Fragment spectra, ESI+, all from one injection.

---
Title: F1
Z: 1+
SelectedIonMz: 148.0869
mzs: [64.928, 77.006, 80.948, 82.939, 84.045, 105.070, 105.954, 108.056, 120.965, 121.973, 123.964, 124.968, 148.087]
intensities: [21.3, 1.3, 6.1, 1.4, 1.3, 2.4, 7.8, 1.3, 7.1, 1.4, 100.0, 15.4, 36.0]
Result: Ion formula probably C8H10N3+. Much of the strong signal is not assigned to this ion. RT 6.9 min.

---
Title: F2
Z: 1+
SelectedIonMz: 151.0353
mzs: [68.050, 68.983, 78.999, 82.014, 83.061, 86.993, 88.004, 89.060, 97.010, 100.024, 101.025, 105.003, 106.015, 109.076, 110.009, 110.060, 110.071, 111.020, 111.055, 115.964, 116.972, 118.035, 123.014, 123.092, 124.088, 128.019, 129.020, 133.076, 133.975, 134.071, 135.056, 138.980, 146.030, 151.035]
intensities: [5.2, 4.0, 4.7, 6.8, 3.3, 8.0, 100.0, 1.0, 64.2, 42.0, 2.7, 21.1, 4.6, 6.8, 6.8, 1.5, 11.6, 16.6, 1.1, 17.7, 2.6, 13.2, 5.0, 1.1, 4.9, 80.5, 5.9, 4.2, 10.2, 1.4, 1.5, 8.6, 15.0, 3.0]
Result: Likely magnesium adduct ion: MgC5H7N2O2+. This scan alone may not settle the call. Estimated probability 0.80. RT 7.0 min.

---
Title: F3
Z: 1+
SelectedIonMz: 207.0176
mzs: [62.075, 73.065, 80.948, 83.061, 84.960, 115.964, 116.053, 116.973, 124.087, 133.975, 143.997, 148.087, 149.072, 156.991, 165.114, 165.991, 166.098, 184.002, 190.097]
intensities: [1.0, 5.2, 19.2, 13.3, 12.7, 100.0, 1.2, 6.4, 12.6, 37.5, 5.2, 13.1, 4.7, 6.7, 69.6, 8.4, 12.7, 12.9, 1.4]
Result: Reads as inorganic or metal-containing ion. This scan alone may not settle the call. Estimated probability 0.78. RT 6.9 min.

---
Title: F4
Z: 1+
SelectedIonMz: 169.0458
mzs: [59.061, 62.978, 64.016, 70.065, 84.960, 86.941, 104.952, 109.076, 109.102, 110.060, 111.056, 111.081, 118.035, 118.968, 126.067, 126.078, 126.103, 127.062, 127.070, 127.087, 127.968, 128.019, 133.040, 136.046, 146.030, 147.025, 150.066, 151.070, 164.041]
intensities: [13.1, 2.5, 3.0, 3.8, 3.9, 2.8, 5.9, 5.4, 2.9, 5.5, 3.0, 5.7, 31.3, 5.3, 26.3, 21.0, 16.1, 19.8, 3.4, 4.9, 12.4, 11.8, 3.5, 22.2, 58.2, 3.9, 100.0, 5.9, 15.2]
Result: No confident match or formula. RT 7.1 min.

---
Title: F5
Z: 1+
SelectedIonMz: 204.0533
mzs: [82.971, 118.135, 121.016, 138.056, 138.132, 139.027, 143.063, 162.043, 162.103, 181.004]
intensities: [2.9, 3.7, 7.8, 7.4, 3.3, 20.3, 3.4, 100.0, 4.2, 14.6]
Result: Ion C8H11KN3O+, likely [M+K]+ of C8H11N3O; structure open. Another ion of the same compound would help confirm this. Estimated probability 0.84. RT 7.0 min.
Assigned peaks: 162.043: C6H9KN3+ loss of C2H2O; 139.027: C4H8KN2O+ loss of C4H3N; 121.016: C4H6KN2+ loss of C4H5NO

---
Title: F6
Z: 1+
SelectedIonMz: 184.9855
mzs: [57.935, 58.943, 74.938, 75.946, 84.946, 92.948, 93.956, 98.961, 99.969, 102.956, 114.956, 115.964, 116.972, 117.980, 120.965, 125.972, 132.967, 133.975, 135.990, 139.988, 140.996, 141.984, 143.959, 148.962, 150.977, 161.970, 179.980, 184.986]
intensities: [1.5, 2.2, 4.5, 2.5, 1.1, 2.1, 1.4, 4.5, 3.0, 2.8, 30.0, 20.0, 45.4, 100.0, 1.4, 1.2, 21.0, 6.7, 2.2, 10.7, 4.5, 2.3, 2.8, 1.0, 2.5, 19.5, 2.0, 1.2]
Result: Reads as inorganic or metal-containing ion. Estimated probability 0.80. RT 7.1 min.

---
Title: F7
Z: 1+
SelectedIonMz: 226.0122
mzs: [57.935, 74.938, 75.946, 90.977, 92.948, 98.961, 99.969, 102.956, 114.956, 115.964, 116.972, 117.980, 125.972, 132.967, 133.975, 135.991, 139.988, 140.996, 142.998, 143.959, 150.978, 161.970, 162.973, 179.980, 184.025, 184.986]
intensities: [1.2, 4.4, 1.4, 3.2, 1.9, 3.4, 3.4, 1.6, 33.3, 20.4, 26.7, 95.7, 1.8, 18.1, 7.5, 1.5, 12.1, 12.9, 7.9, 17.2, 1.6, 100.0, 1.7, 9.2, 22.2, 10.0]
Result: Reads as inorganic or metal-containing ion. Estimated probability 0.80. RT 7.0 min.

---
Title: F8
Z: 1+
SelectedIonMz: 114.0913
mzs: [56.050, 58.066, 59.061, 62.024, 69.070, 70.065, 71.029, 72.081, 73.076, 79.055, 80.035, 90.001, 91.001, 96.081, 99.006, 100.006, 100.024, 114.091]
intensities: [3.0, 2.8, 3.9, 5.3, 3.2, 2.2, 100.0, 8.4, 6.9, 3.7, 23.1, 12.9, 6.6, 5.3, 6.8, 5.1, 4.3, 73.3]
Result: Ion formula C6H12NO+; adduct and structure open. Much of the strong signal is not assigned to this ion. RT 7.0 min.

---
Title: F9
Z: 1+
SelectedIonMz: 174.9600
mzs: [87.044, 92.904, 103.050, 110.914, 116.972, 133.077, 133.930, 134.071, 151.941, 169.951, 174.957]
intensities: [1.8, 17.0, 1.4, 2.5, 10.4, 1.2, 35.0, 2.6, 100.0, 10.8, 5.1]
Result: Reads as inorganic or metal-containing ion. Estimated probability 0.80. RT 7.0 min.

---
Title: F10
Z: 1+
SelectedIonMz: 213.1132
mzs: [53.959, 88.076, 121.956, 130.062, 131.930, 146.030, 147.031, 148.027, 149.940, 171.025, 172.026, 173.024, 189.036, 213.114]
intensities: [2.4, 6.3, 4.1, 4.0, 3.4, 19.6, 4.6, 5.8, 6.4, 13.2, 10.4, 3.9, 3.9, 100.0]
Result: Ion formula C12H13N4+; adduct and structure open. Another ion of the same compound would help confirm this. RT 7.1 min.

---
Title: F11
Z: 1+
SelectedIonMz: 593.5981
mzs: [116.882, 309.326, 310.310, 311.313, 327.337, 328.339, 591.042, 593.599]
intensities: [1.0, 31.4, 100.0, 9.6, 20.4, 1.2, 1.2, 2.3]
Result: Likely CCCCCCCCCCCCCCCCCC(=O)NCCNC(=O)CCCCCCCCCCCCCCCCC or a close isomer (C38H76N2O2, [M+H]+). Class: Fatty Acyls. Estimated probability 0.75. RT 7.1 min.
Structure candidates for C38H76N2O2 [M+H]+, most likely first: CCCCCCCCCCCCCCCCCC(=O)NCCNC(=O)CCCCCCCCCCCCCCCCC (75%); not listed (25%)
Assigned peaks: 593.599: C38H77N2O2+ (precursor); 327.337: C20H43N2O+; 310.310: C20H40NO+; 309.326: C20H41N2+

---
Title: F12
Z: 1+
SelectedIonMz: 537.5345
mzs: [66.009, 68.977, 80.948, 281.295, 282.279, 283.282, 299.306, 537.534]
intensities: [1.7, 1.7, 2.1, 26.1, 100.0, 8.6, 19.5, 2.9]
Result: Tentatively N-[2-(hexadecanoylamino)ethyl]hexadecanamide, CCCCCCCCCCCCCCCC(=O)NCCNC(=O)CCCCCCCCCCCCCCC or a related isomer (C34H68N2O2, [M+H]+). Class: Fatty Acyls. Estimated probability 0.68. RT 6.9 min.
Structure candidates for C34H68N2O2 [M+H]+, most likely first: N-[2-(hexadecanoylamino)ethyl]hexadecanamide, CCCCCCCCCCCCCCCC(=O)NCCNC(=O)CCCCCCCCCCCCCCC (68%); not listed (32%)
Assigned peaks: 537.534: C34H69N2O2+ (precursor); 299.306: C18H39N2O+; 282.279: C18H36NO+; 281.295: C18H37N2+

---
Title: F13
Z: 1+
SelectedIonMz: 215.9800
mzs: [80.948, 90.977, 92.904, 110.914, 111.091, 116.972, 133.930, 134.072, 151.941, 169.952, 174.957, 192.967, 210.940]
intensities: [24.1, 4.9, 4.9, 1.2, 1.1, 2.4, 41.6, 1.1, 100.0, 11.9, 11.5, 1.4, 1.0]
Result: Reads as inorganic or metal-containing ion. Estimated probability 0.80. RT 7.0 min.

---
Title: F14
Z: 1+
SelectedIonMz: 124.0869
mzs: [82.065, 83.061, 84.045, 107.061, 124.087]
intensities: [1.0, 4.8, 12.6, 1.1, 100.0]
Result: Ion formula C6H10N3+; adduct and structure open. RT 6.8 min.

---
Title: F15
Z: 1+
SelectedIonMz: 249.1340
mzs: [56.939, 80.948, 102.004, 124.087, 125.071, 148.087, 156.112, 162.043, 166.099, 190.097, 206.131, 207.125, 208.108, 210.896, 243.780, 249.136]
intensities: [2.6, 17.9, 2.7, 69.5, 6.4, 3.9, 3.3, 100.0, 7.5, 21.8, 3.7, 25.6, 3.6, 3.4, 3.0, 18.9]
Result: Ion formula probably C12H17N4O2+. Another ion of the same compound would help confirm this. Estimated probability 0.78. RT 7.1 min.
Assigned peaks: 249.136: C12H17N4O2+ (precursor); 207.125: C10H15N4O+ loss of C2H2O; 190.097: C10H12N3O+ loss of C2H5NO; 162.043: C8H6N2O2+•; 125.071: C6H9N2O+; 124.087: C6H10N3+

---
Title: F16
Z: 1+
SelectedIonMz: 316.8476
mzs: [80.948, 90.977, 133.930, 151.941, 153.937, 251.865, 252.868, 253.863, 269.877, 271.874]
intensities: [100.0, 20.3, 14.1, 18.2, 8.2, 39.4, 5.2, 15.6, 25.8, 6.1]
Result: Reads as inorganic or metal-containing ion. Estimated probability 0.80. RT 7.1 min.

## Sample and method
Source given for the study: environmental samples
Instrument: Q Exactive
Preparation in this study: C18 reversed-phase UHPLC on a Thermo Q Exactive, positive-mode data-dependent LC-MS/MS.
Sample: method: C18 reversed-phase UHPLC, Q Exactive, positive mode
Title: EMP 500 Metabolomics
Keywords: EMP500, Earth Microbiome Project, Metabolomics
